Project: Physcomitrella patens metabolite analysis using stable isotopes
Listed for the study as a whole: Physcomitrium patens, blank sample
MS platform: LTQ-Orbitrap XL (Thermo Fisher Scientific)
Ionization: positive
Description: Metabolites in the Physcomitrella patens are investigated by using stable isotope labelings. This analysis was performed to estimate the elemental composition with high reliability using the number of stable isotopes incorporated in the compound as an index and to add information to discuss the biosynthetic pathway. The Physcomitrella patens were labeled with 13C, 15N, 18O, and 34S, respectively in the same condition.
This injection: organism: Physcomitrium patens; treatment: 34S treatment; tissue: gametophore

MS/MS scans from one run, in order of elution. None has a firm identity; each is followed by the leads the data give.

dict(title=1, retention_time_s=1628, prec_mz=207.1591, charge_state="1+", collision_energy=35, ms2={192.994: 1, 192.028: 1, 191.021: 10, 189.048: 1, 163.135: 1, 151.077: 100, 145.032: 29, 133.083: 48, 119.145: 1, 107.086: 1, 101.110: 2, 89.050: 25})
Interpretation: Best ion formula, uncertain: C10H23O4+. A better scan would help confirm this. Some main peaks are unassigned, so the spectrum may be mixed.

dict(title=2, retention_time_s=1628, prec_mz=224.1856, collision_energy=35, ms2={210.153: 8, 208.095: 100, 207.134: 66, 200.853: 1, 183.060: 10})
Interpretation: Best ion formula, uncertain: C10H26NO4+. This ion alone may not settle the call. Some main peaks are unassigned, so the spectrum may be mixed.

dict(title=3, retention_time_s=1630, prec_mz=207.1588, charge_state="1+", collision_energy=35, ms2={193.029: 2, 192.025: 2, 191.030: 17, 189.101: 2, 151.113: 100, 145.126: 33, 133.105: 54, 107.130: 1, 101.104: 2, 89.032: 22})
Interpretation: Best ion formula, uncertain: C10H23O4+. A better scan would help confirm this. Some main peaks are unassigned, so the spectrum may be mixed.

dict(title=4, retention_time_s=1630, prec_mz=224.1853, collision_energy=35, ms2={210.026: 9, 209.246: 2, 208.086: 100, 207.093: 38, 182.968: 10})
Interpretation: Best ion formula, uncertain: C10H26NO4+. This ion alone may not settle the call. Some main peaks are unassigned, so the spectrum may be mixed.

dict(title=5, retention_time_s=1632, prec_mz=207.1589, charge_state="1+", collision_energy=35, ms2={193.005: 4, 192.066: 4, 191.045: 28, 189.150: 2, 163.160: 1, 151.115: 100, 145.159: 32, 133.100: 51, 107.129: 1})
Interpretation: Best ion formula, uncertain: C10H23O4+. A better scan would help confirm this. Some main peaks are unassigned, so the spectrum may be mixed.

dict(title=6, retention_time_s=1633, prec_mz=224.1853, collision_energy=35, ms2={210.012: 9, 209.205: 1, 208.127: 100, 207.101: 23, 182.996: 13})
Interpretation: Best ion formula, uncertain: C10H26NO4+. This ion alone may not settle the call. Some main peaks are unassigned, so the spectrum may be mixed. The spectrum may be mixed.

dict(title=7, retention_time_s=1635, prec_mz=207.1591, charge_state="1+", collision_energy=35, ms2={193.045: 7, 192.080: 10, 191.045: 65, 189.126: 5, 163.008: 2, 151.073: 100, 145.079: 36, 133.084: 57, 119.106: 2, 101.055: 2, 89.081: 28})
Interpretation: Best ion formula, uncertain: C10H23O4+. A better scan would help confirm this. Some main peaks are unassigned, so the spectrum may be mixed.

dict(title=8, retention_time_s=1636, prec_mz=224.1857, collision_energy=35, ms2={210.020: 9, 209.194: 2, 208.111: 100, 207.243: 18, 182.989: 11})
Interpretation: Best ion formula, uncertain: C10H26NO4+. This ion alone may not settle the call. Some main peaks are unassigned, so the spectrum may be mixed. The spectrum may be mixed.

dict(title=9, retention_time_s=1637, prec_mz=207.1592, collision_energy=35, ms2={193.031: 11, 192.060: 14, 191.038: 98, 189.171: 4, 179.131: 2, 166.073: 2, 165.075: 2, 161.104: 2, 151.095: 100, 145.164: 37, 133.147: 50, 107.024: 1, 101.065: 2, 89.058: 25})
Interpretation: Best ion formula, uncertain: C10H23O4+. A better scan would help confirm this. Some main peaks are unassigned, so the spectrum may be mixed.

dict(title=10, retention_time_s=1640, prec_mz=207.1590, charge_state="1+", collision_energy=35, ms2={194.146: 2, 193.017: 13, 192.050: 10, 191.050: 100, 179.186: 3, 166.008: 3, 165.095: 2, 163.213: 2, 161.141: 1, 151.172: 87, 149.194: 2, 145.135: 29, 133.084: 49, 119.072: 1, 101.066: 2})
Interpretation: Best ion formula, uncertain: C10H23O4+. A better scan would help confirm this. Some main peaks are unassigned, so the spectrum may be mixed.

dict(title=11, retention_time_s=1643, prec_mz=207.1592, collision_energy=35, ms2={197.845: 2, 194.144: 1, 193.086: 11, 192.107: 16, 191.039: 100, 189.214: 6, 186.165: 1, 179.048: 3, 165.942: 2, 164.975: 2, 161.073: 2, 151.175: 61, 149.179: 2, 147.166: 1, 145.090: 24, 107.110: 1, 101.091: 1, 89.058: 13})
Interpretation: Best ion formula, uncertain: C10H23O4+. A better scan would help confirm this. Some main peaks are unassigned, so the spectrum may be mixed.

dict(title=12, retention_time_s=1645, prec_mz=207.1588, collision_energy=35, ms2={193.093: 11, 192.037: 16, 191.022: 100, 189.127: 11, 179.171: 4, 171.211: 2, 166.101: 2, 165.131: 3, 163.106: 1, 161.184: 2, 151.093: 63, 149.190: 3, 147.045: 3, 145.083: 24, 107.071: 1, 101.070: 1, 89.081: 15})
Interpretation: Best ion formula, uncertain: C10H23O4+. A better scan would help confirm this. Some main peaks are unassigned, so the spectrum may be mixed.

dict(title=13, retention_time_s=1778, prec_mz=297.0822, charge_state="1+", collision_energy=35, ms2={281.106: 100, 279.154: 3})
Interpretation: Likely siloxane background ion. A better scan would help confirm this.

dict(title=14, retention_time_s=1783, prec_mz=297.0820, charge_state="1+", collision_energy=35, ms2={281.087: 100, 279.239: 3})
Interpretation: Likely siloxane background ion. A better scan would help confirm this.

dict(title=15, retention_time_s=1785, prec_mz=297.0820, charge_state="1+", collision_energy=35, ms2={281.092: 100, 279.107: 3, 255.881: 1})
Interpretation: Likely siloxane background ion. A better scan would help confirm this.

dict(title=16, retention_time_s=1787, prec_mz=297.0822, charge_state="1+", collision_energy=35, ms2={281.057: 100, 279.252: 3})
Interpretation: Likely siloxane background ion.

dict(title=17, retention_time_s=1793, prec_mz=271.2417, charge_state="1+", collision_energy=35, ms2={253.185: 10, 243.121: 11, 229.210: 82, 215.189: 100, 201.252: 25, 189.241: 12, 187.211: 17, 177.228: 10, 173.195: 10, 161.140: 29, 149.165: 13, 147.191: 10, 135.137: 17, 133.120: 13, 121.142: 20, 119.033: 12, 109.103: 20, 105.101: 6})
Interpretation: Best ion formula, uncertain: C20H31+. This spectrum alone may not be enough to confirm it. Some main peaks are unassigned, so the spectrum may be mixed.

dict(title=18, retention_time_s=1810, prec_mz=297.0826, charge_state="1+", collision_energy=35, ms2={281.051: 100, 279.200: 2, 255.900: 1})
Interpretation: Likely siloxane background ion. A better scan would help confirm this.

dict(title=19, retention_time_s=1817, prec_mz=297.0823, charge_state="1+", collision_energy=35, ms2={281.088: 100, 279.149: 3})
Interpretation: Likely siloxane background ion. A better scan would help confirm this.

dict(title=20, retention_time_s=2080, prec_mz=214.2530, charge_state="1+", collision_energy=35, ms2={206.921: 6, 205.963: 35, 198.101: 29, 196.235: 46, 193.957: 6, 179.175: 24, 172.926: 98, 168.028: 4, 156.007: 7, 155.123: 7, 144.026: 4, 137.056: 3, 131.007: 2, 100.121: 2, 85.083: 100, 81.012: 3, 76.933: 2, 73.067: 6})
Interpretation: Best ion formula, uncertain: C14H32N+. Some main peaks are unassigned, so the spectrum may be mixed.

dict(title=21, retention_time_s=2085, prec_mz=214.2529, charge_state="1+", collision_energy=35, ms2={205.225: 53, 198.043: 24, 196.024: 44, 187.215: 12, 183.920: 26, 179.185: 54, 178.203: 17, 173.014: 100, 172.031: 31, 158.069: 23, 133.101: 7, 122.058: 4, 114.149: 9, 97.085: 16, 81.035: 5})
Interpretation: Best ion formula, uncertain: C14H32N+. Some main peaks are unassigned, so the spectrum may be mixed.

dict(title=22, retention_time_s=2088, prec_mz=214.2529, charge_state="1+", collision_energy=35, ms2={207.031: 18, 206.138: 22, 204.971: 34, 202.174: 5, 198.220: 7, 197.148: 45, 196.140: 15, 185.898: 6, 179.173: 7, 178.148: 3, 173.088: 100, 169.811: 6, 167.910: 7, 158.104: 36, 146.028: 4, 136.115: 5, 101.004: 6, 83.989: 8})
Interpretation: Best ion formula, uncertain: C14H32N+. Some main peaks are unassigned, so the spectrum may be mixed.

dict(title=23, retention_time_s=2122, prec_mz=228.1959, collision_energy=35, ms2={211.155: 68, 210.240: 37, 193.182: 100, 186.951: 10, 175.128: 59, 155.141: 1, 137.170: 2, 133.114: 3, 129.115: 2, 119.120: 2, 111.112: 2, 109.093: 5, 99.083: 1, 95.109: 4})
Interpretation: Best ion formula, uncertain: C13H26NO2+.

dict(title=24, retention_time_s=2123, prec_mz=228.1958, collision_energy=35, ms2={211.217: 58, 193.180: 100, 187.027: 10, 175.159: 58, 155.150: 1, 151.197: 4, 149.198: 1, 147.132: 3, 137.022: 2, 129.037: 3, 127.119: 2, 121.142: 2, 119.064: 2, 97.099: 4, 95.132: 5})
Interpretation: Best ion formula, uncertain: C13H26NO2+. A better scan would help confirm this. Some main peaks are unassigned, so the spectrum may be mixed.

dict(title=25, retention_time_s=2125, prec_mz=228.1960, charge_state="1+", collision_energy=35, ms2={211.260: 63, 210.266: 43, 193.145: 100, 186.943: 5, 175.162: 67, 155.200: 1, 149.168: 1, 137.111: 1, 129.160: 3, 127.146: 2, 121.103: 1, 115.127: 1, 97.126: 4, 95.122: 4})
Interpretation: Best ion formula, uncertain: C13H26NO2+. A better scan would help confirm this. Some main peaks are unassigned, so the spectrum may be mixed.
